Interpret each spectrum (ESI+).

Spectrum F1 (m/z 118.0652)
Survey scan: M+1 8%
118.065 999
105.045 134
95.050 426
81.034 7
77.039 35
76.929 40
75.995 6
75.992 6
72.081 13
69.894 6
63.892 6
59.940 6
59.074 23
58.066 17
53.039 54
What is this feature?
Ion formula probably C8H8N+. Retention time: 601 s. Energy setting: 35.

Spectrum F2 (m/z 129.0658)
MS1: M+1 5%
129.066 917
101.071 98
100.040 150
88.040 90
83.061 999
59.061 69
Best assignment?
C5H9N2O2+; most likely C5H8N2O2 as [M+H]+. No structure assigned. Class: Carboxylic acids and derivatives. Retention time: 623 s. Energy setting: 35.
Annotated peaks: 129.066 = C5H9N2O2+ (precursor); 101.071 = C4H9N2O+; 100.040 = C4H6NO2+; 88.040 = C3H6NO2+; 83.061 = C4H7N2+; 59.061 = C2H7N2+
Possible structures for C5H8N2O2 [M+H]+ (probability): 1,2,5,6-tetrahydropyrimidine-6-carboxylic acid, O=C(O)C1CC=NCN1: 0.10; 1,2,3,6-tetrahydropyrazine-2-carboxylic acid, O=C(O)C1CN=CCN1: 0.08; other: 0.82

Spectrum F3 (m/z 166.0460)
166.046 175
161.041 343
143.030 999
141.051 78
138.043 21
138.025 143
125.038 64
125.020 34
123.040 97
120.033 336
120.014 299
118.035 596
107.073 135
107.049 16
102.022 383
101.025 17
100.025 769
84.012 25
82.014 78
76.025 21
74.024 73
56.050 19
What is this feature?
Probably not a sample metabolite as such: magnesium adduct ion, MgC5H8N3O2+. The spectrum may be mixed. Retention time: 606 s. Energy setting: 35.

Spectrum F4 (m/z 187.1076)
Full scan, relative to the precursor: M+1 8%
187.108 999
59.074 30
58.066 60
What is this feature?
C8H15N2O3+; most likely C8H15N2O3 as [M]+. No structure assigned. Retention time: 625 s. Energy setting: 35.
Annotated peaks: 187.108 = C8H15N2O3+ (precursor); 58.066 = C3H8N+
Possible structures for C8H15N2O3 [M]+ (probability): C[N+](C)(C)N1C(=O)CCC1C(=O)O (in silico): 0.17; other: 0.83

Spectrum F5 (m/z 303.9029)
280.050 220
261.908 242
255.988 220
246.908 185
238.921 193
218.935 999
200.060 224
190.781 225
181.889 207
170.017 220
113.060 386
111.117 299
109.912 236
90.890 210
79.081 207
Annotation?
Reads as inorganic or metal-containing ion. Retention time: 642 s. Energy setting: 35.

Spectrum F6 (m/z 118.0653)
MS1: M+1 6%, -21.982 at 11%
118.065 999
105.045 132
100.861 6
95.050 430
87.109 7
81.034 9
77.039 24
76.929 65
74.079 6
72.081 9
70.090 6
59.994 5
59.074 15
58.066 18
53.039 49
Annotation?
Ion formula probably C8H8N+. Retention time: 623 s. Energy setting: 35.

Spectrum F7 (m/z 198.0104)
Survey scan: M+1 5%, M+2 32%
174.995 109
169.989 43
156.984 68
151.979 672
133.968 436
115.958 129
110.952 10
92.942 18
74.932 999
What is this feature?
Reads as inorganic or metal-containing ion. Retention time: 627 s. Energy setting: 35.

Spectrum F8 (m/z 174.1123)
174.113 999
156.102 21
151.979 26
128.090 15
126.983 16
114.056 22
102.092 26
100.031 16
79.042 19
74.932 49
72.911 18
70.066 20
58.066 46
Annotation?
Ion formula probably C8H16NO3+. Retention time: 604 s. Energy setting: 35.
Annotated peaks: 174.113 = C8H16NO3+ (precursor); 156.102 = C8H14NO2+; 114.056 = C5H8NO2+; 102.092 = C5H12NO+; 79.042 = C5H5N+•; 70.066 = C4H8N+; 58.066 = C3H8N+

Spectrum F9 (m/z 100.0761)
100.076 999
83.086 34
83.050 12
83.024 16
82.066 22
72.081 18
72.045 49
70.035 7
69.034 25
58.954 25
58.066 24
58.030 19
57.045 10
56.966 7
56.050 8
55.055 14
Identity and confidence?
C5H10NO+; most likely C5H9NO as [M+H]+. No structure assigned. The spectrum may be mixed. Retention time: 615 s. Energy setting: 35.
Annotated peaks: 100.076 = C5H10NO+ (precursor); 83.050 = C5H7O+; 82.066 = C5H8N+; 72.081 = C4H10N+; 72.045 = C3H6NO+; 69.034 = C4H5O+; 58.066 = C3H8N+; 58.030 = C2H4NO+; 56.050 = C3H6N+; 55.055 = C4H7+
Possible structures for C5H9NO [M+H]+ (probability): Butyl isocyanate, CCCCN=C=O: 0.16; 4-ethylazetidin-2-one, CCC1CC(=O)N1: 0.07; other: 0.77

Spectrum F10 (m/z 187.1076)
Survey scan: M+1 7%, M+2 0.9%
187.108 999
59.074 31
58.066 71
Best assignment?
C8H15N2O3+; most likely C8H15N2O3 as [M]+. No structure assigned. Retention time: 636 s. Energy setting: 35.
Annotated peaks: 187.108 = C8H15N2O3+ (precursor); 58.066 = C3H8N+
Possible structures for C8H15N2O3 [M]+ (probability): C[N+](C)(C)N1C(=O)CCC1C(=O)O (in silico): 0.17; other: 0.83

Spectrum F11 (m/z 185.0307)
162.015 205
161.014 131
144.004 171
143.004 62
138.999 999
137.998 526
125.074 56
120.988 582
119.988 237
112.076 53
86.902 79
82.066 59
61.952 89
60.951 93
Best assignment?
Unknown. The spectrum may be mixed. Retention time: 607 s. Energy setting: 35.

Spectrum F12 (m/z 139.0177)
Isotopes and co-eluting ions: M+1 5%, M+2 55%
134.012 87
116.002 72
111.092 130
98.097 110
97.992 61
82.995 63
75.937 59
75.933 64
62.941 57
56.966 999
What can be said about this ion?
Probably not a sample metabolite as such: calcium adduct ion, CaC4H7N2O+. Retention time: 630 s. Energy setting: 35.

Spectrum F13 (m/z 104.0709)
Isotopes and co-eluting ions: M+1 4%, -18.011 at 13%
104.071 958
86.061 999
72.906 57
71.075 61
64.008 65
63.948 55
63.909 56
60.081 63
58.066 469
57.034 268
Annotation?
Likely 3-aminoisobutanoic acid, CC(CN)C(=O)O (C4H9NO2, [M+H]+). Retention time: 615 s. Energy setting: 35.
Annotated peaks: 104.071 = C4H10NO2+ (precursor); 86.061 = C4H8NO+; 60.081 = C3H10N+; 58.066 = C3H8N+; 57.034 = C3H5O+
Possible structures for C4H9NO2 [M+H]+ (probability): 3-aminoisobutanoic acid, CC(CN)C(=O)O: 0.78; other: 0.22

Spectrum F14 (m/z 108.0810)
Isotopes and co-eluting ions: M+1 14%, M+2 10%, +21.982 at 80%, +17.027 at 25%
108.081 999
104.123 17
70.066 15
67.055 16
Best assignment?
Ion formula probably C7H10N+. Retention time: 632 s. Energy setting: 35.
Annotated peaks: 108.081 = C7H10N+ (precursor); 70.066 = C4H8N+; 67.055 = C5H7+

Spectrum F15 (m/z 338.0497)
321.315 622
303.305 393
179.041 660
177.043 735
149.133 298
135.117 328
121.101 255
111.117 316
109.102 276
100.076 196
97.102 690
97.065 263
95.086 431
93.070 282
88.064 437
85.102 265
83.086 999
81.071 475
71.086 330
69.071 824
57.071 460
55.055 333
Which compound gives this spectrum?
Small ions: 135.117 C10H15+, 121.101 C9H13+, 111.117 C8H15+, 109.102 C8H13+, 100.076 C5H10NO+, 97.102 C7H13+, 97.065 C6H9O+, 95.086 C7H11+, 93.070 C7H9+, 85.102 C6H13+, 83.086 C6H11+, 71.086 C5H11+. Retention time: 624 s. Energy setting: 35.

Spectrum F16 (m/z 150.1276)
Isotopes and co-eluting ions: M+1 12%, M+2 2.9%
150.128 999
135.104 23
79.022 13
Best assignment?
Composition C10H16N+; not identified further. A better scan would help confirm this. Retention time: 635 s. Energy setting: 35.
Annotated peaks: 150.128 = C10H16N+ (precursor); 135.104 = C9H13N+•

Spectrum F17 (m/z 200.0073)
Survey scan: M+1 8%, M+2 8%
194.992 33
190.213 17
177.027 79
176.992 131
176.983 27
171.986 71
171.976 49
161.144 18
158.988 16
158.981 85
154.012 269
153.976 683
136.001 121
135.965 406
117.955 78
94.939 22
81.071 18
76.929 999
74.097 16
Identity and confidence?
Reads as inorganic or metal-containing ion. Retention time: 624 s. Energy setting: 35.

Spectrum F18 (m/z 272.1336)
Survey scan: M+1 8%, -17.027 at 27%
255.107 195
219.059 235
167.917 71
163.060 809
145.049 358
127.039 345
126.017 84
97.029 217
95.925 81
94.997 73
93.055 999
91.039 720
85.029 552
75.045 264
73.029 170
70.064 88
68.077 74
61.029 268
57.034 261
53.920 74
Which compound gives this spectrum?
[M+NH4]+ of C9H18O8; a weak lead is 2-(alpha-galactosyl)glycerol, OCC(CO)OC1OC(CO)C(O)C(O)C1O or something close to it. Class: Glycerolipids. Retention time: 639 s. Energy setting: 35.
Annotated peaks: 255.107 = C9H19O8+; 163.060 = C6H11O5+; 145.049 = C6H9O4+; 127.039 = C6H7O3+; 97.029 = C5H5O2+; 94.997 = CH3O5+; 93.055 = C3H9O3+; 91.039 = C3H7O3+; 85.029 = C4H5O2+; 75.045 = C3H7O2+; 73.029 = C3H5O2+; 61.029 = C2H5O2+; 57.034 = C3H5O+
Possible structures for C9H18O8 [M+NH4]+ (probability): 2-(alpha-galactosyl)glycerol, OCC(CO)OC1OC(CO)C(O)C(O)C1O: 0.61; OCC(O)COC1OC(CO)C(O)C(O)C1O: 0.19; other: 0.20

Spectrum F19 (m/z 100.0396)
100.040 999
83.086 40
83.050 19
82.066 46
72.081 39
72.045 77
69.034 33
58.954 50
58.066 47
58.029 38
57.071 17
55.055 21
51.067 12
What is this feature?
Composition C4H6NO2+; not identified further. Possibly formed in the source. The spectrum may be mixed. Retention time: 618 s. Energy setting: 35.

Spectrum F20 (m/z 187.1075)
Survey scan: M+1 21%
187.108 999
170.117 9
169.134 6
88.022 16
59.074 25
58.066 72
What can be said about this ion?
C8H15N2O3+; most likely C8H15N2O3 as [M]+. No structure assigned. Retention time: 613 s. Energy setting: 35.
Annotated peaks: 187.108 = C8H15N2O3+ (precursor); 58.066 = C3H8N+
Possible structures for C8H15N2O3 [M]+ (probability): C[N+](C)(C)N1C(=O)CCC1C(=O)O (in silico): 0.16; other: 0.84

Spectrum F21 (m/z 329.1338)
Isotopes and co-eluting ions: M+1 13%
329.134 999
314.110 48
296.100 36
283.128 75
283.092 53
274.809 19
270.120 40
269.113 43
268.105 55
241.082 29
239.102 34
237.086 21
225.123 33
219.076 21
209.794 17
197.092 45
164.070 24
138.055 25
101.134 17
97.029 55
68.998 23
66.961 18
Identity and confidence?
Composition C14H21N2O7+; not identified further. Retention time: 638 s. Energy setting: 35.

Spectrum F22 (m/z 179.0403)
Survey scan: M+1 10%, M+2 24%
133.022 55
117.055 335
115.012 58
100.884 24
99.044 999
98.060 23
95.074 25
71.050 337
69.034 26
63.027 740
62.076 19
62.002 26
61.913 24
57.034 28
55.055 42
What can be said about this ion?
No confident match or formula. Retention time: 611 s. Energy setting: 35.

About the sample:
Acquired on: Q Exactive
Material: marine particulate matter on filter
Method: HILIC positive mode DDA
Setting: Puget Sound seawater, 8 m depth, summer
Treatment: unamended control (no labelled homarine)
Latitude and longitude as deposited: 48.15 N, 123.01 W
Time: 0 hours
Title: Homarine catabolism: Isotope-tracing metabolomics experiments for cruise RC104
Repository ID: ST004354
